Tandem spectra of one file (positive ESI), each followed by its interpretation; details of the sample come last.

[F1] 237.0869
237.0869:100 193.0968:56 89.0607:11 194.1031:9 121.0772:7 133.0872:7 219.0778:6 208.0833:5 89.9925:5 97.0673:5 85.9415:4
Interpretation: Precursor loses H2O to 219.0778, CO2 to 193.0968. Formula candidates: C11H13N2O4+ 0.86. Top candidate: [M+H]+ of C11H12N2O4. Assuming C11H13N2O4+: peaks explained: 219.0778 C11H11N2O3+, 193.0968 C10H13N2O2+, 121.0772 C7H9N2+, 89.0607 C4H9O2+. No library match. RT 6 s.

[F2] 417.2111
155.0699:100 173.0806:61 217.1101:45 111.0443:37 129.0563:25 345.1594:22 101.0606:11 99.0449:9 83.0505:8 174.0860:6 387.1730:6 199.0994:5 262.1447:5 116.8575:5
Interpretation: C20H33O9+; most likely C20H32O9 as [M+H]+. No structure assigned. (p = 0.72). RT 5 s.
Structure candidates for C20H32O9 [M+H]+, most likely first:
O=C1CCCCC(=O)OCCOCCOC(=O)CCCCC(=O)OCCCCO1 (in silico), p=12%
CC1CCOC(=O)CCCCC(=O)OCCOCCOC(=O)CCCCC(=O)O1 (in silico), p=3%
other, p=85%
Annotated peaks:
173.0806 C8H13O4+
129.0563 C6H9O3+
111.0443 C6H7O2+
101.0606 C5H9O2+
99.0449 C5H7O2+
83.0505 C5H7O+

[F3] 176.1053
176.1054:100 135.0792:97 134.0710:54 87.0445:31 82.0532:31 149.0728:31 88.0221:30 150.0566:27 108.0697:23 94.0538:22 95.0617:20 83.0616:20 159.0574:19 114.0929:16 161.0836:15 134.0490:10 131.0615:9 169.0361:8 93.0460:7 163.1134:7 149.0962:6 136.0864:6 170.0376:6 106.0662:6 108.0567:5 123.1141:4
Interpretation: Ion formula probably C11H14NO+. A better scan would help confirm this. Some main peaks are unassigned, so the spectrum may be mixed. RT 6 s.

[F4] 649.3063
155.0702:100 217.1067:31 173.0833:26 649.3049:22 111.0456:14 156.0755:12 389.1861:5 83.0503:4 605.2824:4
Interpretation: Ion formula probably C30H49O15+. (p = 0.66). RT 4 s.
Structure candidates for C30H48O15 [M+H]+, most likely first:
O=C1CCCCC(=O)OCCOCCOC(=O)CCCCC(=O)OCCOCCOC(=O)CCCCC(=O)OCCOCCO1 (in silico), p=22%
other, p=78%
Annotated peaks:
649.3049 C30H49O15+ precursor
217.1067 C10H17O5+
111.0456 C6H7O2+
83.0503 C5H7O+

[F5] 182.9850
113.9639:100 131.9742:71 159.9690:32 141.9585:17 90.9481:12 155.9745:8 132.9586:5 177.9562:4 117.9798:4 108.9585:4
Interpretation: Likely inorganic or metal-containing ion. (p = 0.80). RT 13 s.

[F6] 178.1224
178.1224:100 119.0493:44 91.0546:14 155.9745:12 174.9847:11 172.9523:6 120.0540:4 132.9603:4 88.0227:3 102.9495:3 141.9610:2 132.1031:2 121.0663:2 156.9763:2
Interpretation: Ion formula probably C11H16NO+. (p = 0.87). RT 13 s.
Annotated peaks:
178.1224 C11H16NO+ precursor
121.0663 C8H9O+ loss of C3H7N
119.0493 C8H7O+ loss of C3H9N
91.0546 C7H7+ loss of C4H9NO

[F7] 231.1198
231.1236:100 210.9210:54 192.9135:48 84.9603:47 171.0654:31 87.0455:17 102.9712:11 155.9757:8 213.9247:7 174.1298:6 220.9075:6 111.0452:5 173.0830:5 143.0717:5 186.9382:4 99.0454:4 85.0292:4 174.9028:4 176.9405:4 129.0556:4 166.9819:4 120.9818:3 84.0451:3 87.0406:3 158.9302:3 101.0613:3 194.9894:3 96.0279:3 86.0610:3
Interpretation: Ion formula probably C9H20NaO5+. A better scan would help confirm this. Some main peaks are unassigned, so the spectrum may be mixed. RT 11 s.

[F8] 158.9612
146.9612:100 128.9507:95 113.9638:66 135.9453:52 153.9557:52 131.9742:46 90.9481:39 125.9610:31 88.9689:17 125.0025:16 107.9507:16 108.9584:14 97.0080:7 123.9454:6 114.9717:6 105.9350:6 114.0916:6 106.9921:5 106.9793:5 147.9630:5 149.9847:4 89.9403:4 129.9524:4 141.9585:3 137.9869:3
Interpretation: Likely inorganic or metal-containing ion. (p = 0.80). RT 13 s.

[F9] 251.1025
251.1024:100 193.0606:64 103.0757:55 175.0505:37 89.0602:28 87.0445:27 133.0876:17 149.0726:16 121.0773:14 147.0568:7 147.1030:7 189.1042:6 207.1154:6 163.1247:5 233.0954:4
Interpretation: Ion formula probably C12H15N2O4+. This spectrum alone may not be enough to confirm it. (p = 0.63). RT 4 s.
Annotated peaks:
251.1024 C12H15N2O4+ precursor
207.1154 C11H15N2O2+ loss of CO2
193.0606 C9H9N2O3+ loss of C3H6O
189.1042 C11H13N2O+ loss of CH2O3
175.0505 C9H7N2O2+ loss of C3H8O2
163.1247 C10H15N2+ loss of C2O4
149.0726 C8H9N2O+
147.0568 C8H7N2O+
121.0773 C7H9N2+
103.0757 C5H11O2+
89.0602 C4H9O2+
87.0445 C4H7O2+

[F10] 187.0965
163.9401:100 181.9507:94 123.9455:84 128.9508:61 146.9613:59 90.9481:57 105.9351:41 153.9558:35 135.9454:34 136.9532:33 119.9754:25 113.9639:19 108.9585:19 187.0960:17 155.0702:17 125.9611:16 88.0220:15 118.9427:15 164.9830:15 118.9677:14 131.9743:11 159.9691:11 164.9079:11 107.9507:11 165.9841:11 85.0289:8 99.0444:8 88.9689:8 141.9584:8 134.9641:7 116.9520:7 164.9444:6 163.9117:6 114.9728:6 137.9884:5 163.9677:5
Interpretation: Likely inorganic or metal-containing ion. (p = 0.80). RT 10 s.

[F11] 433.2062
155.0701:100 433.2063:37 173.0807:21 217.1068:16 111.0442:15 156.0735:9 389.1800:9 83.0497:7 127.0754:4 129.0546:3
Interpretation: [M+H]+ of C20H32O10; best candidate, uncertain: 1,4,7,14,17,20-hexaoxacyclohexacosane-8,13,21,26-tetrone, O=C1CCCCC(=O)OCCOCCOC(=O)CCCCC(=O)OCCOCCO1. Likely class: Carboxylic acids and derivatives. (p = 0.67). RT 7 s.
Structure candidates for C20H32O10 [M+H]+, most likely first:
1,4,7,14,17,20-hexaoxacyclohexacosane-8,13,21,26-tetrone, O=C1CCCCC(=O)OCCOCCOC(=O)CCCCC(=O)OCCOCCO1, p=67%
other, p=33%
Annotated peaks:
433.2063 C20H33O10+ precursor
389.1800 C18H29O9+ loss of C2H4O
217.1068 C10H17O5+
173.0807 C8H13O4+
127.0754 C7H11O2+
111.0442 C6H7O2+
83.0497 C5H7O+

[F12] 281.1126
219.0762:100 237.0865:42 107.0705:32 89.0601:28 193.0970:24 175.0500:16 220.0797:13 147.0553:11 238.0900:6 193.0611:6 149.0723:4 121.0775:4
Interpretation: Formula candidates: C13H17N2O5+ 0.73. Top candidate: [M+H]+ of C13H16N2O5. Assuming C13H17N2O5+: peaks explained: 237.0865 C11H13N2O4+, 219.0762 C11H11N2O3+, 193.0970 C10H13N2O2+, 193.0611 C9H9N2O3+, 175.0500 C9H7N2O2+, 149.0723 C8H9N2O+, 147.0553 C8H7N2O+, 107.0705 C4H11O3+, 89.0601 C4H9O2+. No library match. RT 3 s.

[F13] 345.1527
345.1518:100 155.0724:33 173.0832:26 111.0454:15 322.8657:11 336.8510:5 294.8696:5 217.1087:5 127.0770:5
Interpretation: Ion formula probably C16H25O8+. Possibly formed in the source. (p = 0.79). RT 12 s.
Annotated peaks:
345.1518 C16H25O8+ precursor
217.1087 C10H17O5+
173.0832 C8H13O4+
127.0770 C7H11O2+
111.0454 C6H7O2+

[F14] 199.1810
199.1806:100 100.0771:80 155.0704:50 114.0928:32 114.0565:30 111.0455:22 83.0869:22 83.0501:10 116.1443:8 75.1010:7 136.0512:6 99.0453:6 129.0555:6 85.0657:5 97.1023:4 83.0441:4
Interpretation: Ion formula probably C11H23N2O+. A better scan would help confirm this. (p = 0.71). RT 5 s.
Annotated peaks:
199.1806 C11H23N2O+ precursor
116.1443 C7H18N+ loss of C4H5NO
114.0928 C6H12NO+ loss of C5H11N
100.0771 C5H10NO+ loss of C6H13N
97.1023 C7H13+
85.0657 C5H9O+
83.0869 C6H11+
83.0501 C5H7O+

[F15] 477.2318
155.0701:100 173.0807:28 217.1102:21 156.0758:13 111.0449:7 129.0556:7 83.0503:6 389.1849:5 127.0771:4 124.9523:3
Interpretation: C22H37O11+; most likely C22H36O11 as [M+H]+. No structure assigned. (p = 0.77). RT 7 s.
Structure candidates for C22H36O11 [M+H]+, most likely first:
O=C1CCCCC(=O)OCCOCCOC(=O)CCCCC(=O)OCCOCCOCCO1 (in silico), p=20%
other, p=80%
Annotated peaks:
389.1849 C18H29O9+ loss of C4H8O2
173.0807 C8H13O4+
129.0556 C6H9O3+
111.0449 C6H7O2+
83.0503 C5H7O+

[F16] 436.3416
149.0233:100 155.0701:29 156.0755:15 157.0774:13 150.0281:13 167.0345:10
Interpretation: C26H46NO4+; most likely C26H42O4 as [M+NH4]+. No structure assigned. Likely class: Benzene and substituted derivatives. A better scan would help confirm this. (p = 0.78). RT 13 s.
Structure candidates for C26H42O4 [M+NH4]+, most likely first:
Dinonyl phthalate, CCCCCCCCCOC(=O)c1ccccc1C(=O)OCCCCCCCCC, p=7%
dinonan-2-yl benzene-1,3-dicarboxylate, CCCCCCCC(C)OC(=O)c1cccc(C(=O)OC(C)CCCCCCC)c1, p=3%
other, p=90%
Annotated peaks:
167.0345 C8H7O4+
149.0233 C8H5O3+

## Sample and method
Sample origin: Homo sapiens
Acquired on: Q Exactive
Study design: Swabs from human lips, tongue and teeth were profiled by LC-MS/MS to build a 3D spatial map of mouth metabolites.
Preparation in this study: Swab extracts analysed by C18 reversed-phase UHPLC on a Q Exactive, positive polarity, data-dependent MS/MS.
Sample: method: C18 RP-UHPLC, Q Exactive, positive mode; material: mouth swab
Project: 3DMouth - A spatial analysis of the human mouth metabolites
